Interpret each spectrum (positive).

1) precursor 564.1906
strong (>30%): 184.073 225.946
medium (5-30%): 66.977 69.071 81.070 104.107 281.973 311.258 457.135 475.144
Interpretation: Low-mass fragments fit 104.107 C5H14NO+, 81.070 C6H9+, 69.071 C5H9+. Formula: undetermined. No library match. RT 18.9 min.

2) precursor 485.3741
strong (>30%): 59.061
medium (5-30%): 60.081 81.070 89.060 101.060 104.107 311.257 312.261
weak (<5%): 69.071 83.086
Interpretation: Candidate ion formulas, none certain: C30H49N2O3+ 0.51. The first would be C30H48N2O3 as [M+H]+. Assuming C30H49N2O3+: fragments: 104.107 C5H14NO+, 101.060 C5H9O2+, 83.086 C6H11+, 81.070 C6H9+, 69.071 C5H9+, 60.081 C3H10N+, 59.061 C2H7N2+. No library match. RT 18.6 min.

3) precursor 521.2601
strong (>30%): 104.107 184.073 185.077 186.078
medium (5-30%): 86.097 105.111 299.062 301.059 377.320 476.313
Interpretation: Low-mass fragments fit 104.107 C5H14NO+, 86.097 C5H12N+. Formula: undetermined. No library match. RT 18.7 min.

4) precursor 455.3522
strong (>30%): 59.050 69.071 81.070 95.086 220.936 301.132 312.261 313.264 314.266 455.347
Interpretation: Low-mass fragments fit 95.086 C7H11+, 81.070 C6H9+, 69.071 C5H9+, 59.050 C3H7O+. Formula: undetermined. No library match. RT 18.6 min.

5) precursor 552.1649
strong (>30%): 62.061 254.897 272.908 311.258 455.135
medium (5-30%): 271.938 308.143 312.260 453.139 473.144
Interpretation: Low-mass fragments fit 62.061 C2H8NO+. Formula: undetermined. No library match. RT 19.0 min.

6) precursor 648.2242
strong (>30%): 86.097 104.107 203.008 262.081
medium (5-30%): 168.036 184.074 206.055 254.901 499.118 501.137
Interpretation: Low-mass fragments fit 104.107 C5H14NO+, 86.097 C5H12N+. Formula: undetermined. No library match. RT 18.5 min.

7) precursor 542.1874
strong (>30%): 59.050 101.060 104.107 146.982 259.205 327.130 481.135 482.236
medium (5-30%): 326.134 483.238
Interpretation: Low-mass fragments fit 104.107 C5H14NO+, 101.060 C5H9O2+, 59.050 C3H7O+. Formula: undetermined. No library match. RT 18.8 min.

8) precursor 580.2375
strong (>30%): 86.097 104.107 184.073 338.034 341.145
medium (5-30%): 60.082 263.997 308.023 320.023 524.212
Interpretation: Low-mass fragments fit 104.107 C5H14NO+, 86.097 C5H12N+, 60.082 C3H10N+. Candidate ion formulas, none certain: C32H40NO5P2+ 0.40. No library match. RT 18.5 min.

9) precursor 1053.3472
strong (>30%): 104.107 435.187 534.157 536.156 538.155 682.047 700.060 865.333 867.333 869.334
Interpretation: Low-mass fragments fit 104.107 C5H14NO+. Formula: undetermined. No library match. RT 18.9 min.

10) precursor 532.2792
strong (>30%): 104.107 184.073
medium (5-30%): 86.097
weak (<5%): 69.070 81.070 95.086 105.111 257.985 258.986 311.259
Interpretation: Low-mass fragments fit 104.107 C5H14NO+, 86.097 C5H12N+. Candidate ion formulas, none certain: C22H48NO9P2+ 0.23. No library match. RT 18.7 min.

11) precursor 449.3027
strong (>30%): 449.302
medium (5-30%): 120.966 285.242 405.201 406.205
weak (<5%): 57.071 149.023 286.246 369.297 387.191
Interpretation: Tentative composition C28H42NaO3+. Another ion of the same compound would help confirm this. RT 18.8 min.

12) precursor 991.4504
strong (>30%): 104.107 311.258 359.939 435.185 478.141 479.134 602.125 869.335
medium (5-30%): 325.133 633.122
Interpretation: Low-mass fragments fit 104.107 C5H14NO+. Formula: undetermined. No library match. RT 18.9 min.

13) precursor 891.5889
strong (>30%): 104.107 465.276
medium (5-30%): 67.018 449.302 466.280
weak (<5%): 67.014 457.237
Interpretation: Low-mass fragments fit 104.107 C5H14NO+, 67.018 C4H3O+. Formula: undetermined. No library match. RT 18.5 min.

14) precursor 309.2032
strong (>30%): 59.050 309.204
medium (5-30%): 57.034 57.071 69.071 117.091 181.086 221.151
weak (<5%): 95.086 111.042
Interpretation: Tentatively 2,2,4-Trimethyl-1,3-pentadienol diisobutyrate, CC(C)C(=O)OCC(C)(C)C(OC(=O)C(C)C)C(C)C (C16H30O4, [M+Na]+). Estimated probability 0.51. RT 18.8 min.
Structure candidates for C16H30O4 [M+Na]+, most likely first: 2,2,4-Trimethyl-1,3-pentadienol diisobutyrate, CC(C)C(=O)OCC(C)(C)C(OC(=O)C(C)C)C(C)C, p=51%; not listed, p=49%
Peaks: 309.204 = precursor; 221.151 = C12H22NaO2+ (loss of C4H8O2); 117.091 = C6H13O2+; 111.042 = C4H8NaO2+; 95.086 = C7H11+; 69.071 = C5H9+; 59.050 = C3H7O+; 57.071 = C4H9+; 57.034 = C3H5O+

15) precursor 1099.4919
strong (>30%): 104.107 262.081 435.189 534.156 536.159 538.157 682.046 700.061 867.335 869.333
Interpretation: Low-mass fragments fit 104.107 C5H14NO+. Formula: undetermined. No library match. RT 18.9 min.

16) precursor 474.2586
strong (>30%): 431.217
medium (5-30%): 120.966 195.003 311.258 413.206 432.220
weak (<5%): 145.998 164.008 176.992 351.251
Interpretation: A weak lead: LPE 16:1, C21H42NO7P, [M+Na]+. Estimated probability 0.52. RT 19.1 min.
Peaks: 431.217 = C19H37NaO7P+ (loss of C2H5N); 413.206 = C19H35NaO6P+ (loss of C2H7NO); 195.003 = C3H9NaO6P+

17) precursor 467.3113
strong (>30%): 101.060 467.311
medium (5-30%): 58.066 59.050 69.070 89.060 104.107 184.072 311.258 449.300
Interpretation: Candidate ion formulas, none certain: C25H43N2O6+ 0.80. The first would be C25H42N2O6 as [M+H]+. Assuming C25H43N2O6+: fragments: 311.258 C19H35O3+, 104.107 C5H14NO+, 101.060 C5H9O2+, 69.070 C5H9+, 59.050 C3H7O+, 58.066 C3H8N+. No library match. RT 18.8 min.

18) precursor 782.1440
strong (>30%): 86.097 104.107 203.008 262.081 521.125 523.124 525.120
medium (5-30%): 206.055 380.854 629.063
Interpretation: Low-mass fragments fit 104.107 C5H14NO+, 86.097 C5H12N+. Formula: undetermined. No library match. RT 18.8 min.

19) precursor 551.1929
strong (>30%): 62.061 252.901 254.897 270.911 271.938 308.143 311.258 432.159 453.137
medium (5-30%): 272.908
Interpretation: Low-mass fragments fit 62.061 C2H8NO+. Formula: undetermined. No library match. RT 19.1 min.

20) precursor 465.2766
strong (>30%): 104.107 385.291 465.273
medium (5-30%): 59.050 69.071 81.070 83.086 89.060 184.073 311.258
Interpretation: Low-mass fragments fit 104.107 C5H14NO+, 89.060 C4H9O2+, 83.086 C6H11+, 81.070 C6H9+, 69.071 C5H9+, 59.050 C3H7O+. Formula: undetermined. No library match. RT 18.7 min.

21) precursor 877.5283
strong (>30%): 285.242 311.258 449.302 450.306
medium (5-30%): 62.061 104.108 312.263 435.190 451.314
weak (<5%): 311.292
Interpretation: Low-mass fragments fit 104.108 C5H14NO+, 62.061 C2H8NO+. Formula: undetermined. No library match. RT 18.9 min.

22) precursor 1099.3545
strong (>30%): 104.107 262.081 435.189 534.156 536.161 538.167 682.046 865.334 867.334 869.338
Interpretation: Low-mass fragments fit 104.107 C5H14NO+. Formula: undetermined. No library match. RT 18.9 min.

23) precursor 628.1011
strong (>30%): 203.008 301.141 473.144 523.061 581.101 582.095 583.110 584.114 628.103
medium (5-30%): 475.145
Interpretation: Neutral losses: CO2 to 584.114. Formula: undetermined. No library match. RT 19.1 min.

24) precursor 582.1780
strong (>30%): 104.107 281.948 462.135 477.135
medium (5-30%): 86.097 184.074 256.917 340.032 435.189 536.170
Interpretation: Low-mass fragments fit 104.107 C5H14NO+, 86.097 C5H12N+. Formula: undetermined. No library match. RT 19.0 min.

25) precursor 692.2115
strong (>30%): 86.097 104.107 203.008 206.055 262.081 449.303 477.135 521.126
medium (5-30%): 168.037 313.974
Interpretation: Low-mass fragments fit 104.107 C5H14NO+, 86.097 C5H12N+. Formula: undetermined. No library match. RT 18.6 min.

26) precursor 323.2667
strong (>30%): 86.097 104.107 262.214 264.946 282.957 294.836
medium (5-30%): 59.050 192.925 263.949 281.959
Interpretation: Low-mass fragments fit 104.107 C5H14NO+, 86.097 C5H12N+, 59.050 C3H7O+. Formula: undetermined. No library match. RT 18.6 min.

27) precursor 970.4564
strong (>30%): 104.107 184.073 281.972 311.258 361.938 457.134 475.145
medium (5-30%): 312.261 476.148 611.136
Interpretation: Low-mass fragments fit 104.107 C5H14NO+. Formula: undetermined. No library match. RT 18.9 min.

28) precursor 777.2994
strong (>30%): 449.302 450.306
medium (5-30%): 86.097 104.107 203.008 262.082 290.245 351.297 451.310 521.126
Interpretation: Low-mass fragments fit 104.107 C5H14NO+, 86.097 C5H12N+. Formula: undetermined. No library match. RT 18.6 min.

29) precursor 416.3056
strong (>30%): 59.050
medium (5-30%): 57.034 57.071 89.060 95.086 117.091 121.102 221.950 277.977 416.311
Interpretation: Low-mass fragments fit 121.102 C9H13+, 117.091 C6H13O2+, 95.086 C7H11+, 89.060 C4H9O2+, 59.050 C3H7O+, 57.071 C4H9+, 57.034 C3H5O+. Formula: undetermined. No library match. RT 18.8 min.

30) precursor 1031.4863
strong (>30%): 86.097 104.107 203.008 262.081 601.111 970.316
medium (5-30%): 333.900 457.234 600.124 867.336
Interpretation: Low-mass fragments fit 104.107 C5H14NO+, 86.097 C5H12N+. Formula: undetermined. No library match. RT 18.9 min.

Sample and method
Organism: Bathymodiolus azoricus
Instrument: Q Exactive
Preparation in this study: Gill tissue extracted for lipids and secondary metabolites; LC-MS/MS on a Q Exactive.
Sample metadata: material: gill tissue
Study: Bathymodiolus comp
Repository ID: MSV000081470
